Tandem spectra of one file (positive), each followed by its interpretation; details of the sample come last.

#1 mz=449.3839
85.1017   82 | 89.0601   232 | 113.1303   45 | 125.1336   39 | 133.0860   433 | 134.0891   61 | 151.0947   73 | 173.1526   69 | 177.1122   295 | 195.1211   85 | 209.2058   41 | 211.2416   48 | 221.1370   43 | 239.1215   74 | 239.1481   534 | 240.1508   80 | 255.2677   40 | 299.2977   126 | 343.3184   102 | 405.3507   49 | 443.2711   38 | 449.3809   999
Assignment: [M+H]+ of C25H52O6; a weak lead is CCCCCCCCCCCCCCCOCCOCCOCCOCCOCCO or something close to it. Class: Organooxygen compounds. RT = 461 s.
Candidates for C25H52O6 [M+H]+, with the chance of each: 55% CCCCCCCCCCCCCCCOCCOCCOCCOCCOCCO; 45% other
Assigned peaks: 449.3809: precursor; 343.3184: C21H43O3+; 299.2977: C19H39O2+; 255.2677: C17H35O+; 239.1481: C10H23O6+; 211.2416: C15H31+; 195.1211: C8H19O5+; 173.1526: C10H21O2+; 151.0947: C6H15O4+; 125.1336: C9H17+; 85.1017: C6H13+

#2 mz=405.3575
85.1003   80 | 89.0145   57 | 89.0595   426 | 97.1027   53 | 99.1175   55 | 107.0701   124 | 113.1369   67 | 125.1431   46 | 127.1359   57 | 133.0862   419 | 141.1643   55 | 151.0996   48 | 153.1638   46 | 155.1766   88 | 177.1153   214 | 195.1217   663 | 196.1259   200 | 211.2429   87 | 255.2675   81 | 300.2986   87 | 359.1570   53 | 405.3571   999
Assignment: [M+H]+ of C23H48O5; a weak lead is 2-[2-[2-(2-pentadecoxyethoxy)ethoxy]ethoxy]ethanol, CCCCCCCCCCCCCCCOCCOCCOCCOCCO or something close to it. Class: Organooxygen compounds. RT = 462 s.
Candidates for C23H48O5 [M+H]+, with the chance of each: 62% 2-[2-[2-(2-pentadecoxyethoxy)ethoxy]ethoxy]ethanol, CCCCCCCCCCCCCCCOCCOCCOCCOCCO; 38% other
Assigned peaks: 405.3571: precursor; 255.2675: C17H35O+; 211.2429: C15H31+; 195.1217: C8H19O5+; 153.1638: C11H21+; 141.1643: C10H21+; 107.0701: C4H11O3+; 99.1175: C7H15+; 97.1027: C7H13+; 85.1003: C6H13+

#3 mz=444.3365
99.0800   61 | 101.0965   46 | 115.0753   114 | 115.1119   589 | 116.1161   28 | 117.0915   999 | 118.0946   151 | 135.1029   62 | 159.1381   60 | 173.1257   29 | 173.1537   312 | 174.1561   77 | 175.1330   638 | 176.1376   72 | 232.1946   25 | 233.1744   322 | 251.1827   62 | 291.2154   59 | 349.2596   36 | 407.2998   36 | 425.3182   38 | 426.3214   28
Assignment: Ranked ion formulas (unconfirmed): C24H46NO6+, score 0.11. RT = 462 s

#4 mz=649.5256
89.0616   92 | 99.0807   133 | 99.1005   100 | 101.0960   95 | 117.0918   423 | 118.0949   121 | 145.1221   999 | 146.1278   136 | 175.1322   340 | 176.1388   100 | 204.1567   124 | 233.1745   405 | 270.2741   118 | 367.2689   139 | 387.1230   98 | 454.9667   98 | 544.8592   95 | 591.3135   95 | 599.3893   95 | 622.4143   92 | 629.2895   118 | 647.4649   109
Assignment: Ion formula probably C36H73O9+. A better scan would help confirm this. RT = 471 s.
Assigned peaks: 367.2689: C18H39O7+; 233.1745: C12H25O4+; 175.1322: C9H19O3+; 145.1221: C8H17O2+; 117.0918: C6H13O2+; 101.0960: C6H13O+; 99.0807: C6H11O+

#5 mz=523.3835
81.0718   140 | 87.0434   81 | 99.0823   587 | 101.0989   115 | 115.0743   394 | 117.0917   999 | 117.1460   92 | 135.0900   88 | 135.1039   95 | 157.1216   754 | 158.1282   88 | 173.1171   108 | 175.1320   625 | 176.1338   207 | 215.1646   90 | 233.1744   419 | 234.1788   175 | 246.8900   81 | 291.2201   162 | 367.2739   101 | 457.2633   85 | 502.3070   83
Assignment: C27H55O9+; most likely C27H54O9 as [M+H]+. No structure assigned. Class: Organooxygen compounds. RT = 473 s.
Assigned peaks: 291.2201: C15H31O5+; 233.1744: C12H25O4+; 215.1646: C12H23O3+; 175.1320: C9H19O3+; 173.1171: C9H17O3+; 157.1216: C9H17O2+; 117.0917: C6H13O2+; 115.0743: C6H11O2+; 99.0823: C6H11O+; 87.0434: C4H7O2+; 81.0718: C6H9+

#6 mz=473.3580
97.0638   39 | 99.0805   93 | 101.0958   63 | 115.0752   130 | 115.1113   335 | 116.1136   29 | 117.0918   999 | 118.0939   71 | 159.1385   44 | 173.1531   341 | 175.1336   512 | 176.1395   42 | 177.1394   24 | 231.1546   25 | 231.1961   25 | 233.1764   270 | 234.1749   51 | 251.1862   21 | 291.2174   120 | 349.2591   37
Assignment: Ranked ion formulas (unconfirmed): C25H49N2O6+, score 0.19. RT = 474 s

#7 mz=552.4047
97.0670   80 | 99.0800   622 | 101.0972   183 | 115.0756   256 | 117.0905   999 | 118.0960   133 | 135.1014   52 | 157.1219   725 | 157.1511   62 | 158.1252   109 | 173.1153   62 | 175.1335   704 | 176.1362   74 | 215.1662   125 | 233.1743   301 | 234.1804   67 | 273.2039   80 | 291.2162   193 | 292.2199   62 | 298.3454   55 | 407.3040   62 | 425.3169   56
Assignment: Ranked ion formulas (unconfirmed): C35H54NO4+, score 0.54. Assuming C35H54NO4+: assigned ions: 425.3169 C32H41+, 298.3454 C20H44N+, 273.2039 C15H29O4+, 233.1743 C12H25O4+, 215.1662 C12H23O3+, 175.1335 C9H19O3+, 173.1153 C9H17O3+, 157.1219 C9H17O2+, 135.1014 C6H15O3+, 117.0905 C6H13O2+, 115.0756 C6H11O2+, 101.0972 C6H13O+, 99.0800 C6H11O+. RT = 484 s

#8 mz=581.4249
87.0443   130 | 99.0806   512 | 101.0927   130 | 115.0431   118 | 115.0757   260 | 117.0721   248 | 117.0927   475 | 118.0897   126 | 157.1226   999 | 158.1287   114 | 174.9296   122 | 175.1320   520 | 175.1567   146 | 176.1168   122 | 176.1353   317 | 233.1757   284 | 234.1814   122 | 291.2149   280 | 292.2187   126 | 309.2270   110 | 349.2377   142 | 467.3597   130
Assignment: C30H61O10+; most likely C30H60O10 as [M+H]+. No structure assigned. RT = 492 s.
Candidates, with the chance of each: 8% PPG (10), CC(O)COC(C)COC(C)COC(C)COC(C)COC(C)COC(C)COC(C)COC(C)COC(C)CO as [M+H-H2O]+; 3% 1,5,9,13,17,21,25,29,33,37-decaoxacyclotetracontane, C1COCCCOCCCOCCCOCCCOCCCOCCCOCCCOCCCOCCCOC1 as [M+H]+; 89% other
Assigned peaks: 467.3597: C24H51O8+; 309.2270: C15H33O6+; 291.2149: C15H31O5+; 233.1757: C12H25O4+; 175.1320: C9H19O3+; 157.1226: C9H17O2+; 117.0927: C6H13O2+; 115.0757: C6H11O2+; 99.0806: C6H11O+; 87.0443: C4H7O2+

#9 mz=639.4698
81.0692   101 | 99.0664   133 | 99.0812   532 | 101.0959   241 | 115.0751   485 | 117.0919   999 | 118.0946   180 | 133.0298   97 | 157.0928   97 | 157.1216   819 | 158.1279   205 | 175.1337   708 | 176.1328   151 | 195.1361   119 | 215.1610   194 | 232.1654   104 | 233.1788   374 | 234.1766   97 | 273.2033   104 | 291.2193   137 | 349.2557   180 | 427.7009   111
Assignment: C33H67O11+; most likely C33H66O11 as [M+H]+. No structure assigned. A better scan would help confirm this. RT = 515 s.
Assigned peaks: 291.2193: C15H31O5+; 273.2033: C15H29O4+; 195.1361: C12H19O2+; 175.1337: C9H19O3+; 157.1216: C9H17O2+; 133.0298: C8H5O2+; 117.0919: C6H13O2+; 115.0751: C6H11O2+; 101.0959: C6H13O+; 99.0812: C6H11O+; 81.0692: C6H9+

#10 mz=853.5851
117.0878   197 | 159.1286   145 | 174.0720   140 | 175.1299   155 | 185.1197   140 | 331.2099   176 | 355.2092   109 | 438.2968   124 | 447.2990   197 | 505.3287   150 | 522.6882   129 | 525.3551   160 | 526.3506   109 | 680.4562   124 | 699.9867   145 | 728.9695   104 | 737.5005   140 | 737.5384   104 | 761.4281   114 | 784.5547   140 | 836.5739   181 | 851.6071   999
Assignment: Ion formula probably C42H86NaO15+. Another ion of the same compound would help confirm this. Much of the strong signal is not assigned to this ion. RT = 515 s

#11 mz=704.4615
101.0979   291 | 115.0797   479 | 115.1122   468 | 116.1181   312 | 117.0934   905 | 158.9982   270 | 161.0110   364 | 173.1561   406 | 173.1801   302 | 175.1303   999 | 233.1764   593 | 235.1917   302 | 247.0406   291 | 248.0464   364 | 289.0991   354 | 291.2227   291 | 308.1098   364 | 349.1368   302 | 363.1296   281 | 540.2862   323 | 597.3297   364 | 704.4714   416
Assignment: Small ions: 116.1181 C5H14N3+, 101.0979 C6H13O+. RT = 554 s

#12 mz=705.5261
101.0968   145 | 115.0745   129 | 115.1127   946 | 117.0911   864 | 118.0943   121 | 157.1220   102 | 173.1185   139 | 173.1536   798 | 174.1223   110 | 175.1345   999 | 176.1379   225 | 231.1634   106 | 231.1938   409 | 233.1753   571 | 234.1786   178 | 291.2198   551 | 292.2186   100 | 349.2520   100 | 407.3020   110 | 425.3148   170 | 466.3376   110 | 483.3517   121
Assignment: Unassigned. RT = 559 s

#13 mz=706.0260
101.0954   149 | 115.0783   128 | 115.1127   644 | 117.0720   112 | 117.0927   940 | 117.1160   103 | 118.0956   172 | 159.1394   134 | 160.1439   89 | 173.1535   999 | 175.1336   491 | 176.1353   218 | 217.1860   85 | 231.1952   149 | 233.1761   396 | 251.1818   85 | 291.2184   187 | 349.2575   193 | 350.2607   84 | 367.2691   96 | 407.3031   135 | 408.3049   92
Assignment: Small ions: 160.1439 C7H18N3O+, 117.0927 C6H13O2+. RT = 562 s

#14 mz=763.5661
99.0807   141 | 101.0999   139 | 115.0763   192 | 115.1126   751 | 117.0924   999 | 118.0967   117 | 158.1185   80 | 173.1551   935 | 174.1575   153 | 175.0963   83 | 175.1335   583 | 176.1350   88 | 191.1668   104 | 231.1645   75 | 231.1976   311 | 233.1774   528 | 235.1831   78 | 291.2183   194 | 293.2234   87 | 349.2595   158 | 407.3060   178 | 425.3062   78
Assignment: Not annotated. RT = 591 s

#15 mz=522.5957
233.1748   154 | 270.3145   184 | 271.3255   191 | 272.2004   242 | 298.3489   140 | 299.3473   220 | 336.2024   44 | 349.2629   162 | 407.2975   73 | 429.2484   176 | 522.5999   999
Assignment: Ion formula probably C36H76N+. RT = 594 s

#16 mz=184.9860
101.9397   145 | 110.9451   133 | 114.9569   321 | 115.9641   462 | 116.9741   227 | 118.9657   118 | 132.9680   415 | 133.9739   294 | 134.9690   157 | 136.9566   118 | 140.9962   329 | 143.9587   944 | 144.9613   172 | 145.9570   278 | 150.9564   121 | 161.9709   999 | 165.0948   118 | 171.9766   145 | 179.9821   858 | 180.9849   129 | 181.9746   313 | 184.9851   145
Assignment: Likely inorganic or metal-containing ion. A better scan would help confirm this. RT = 600 s

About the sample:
Source: Homo sapiens
Mass spectrometer: maXis
Sample: time: Week 9; method: reverse phase C18, positive ESI, Maxis Impact II; material: skin swab, armpit; clinical group: healthy
Project: Lululemon clothes study
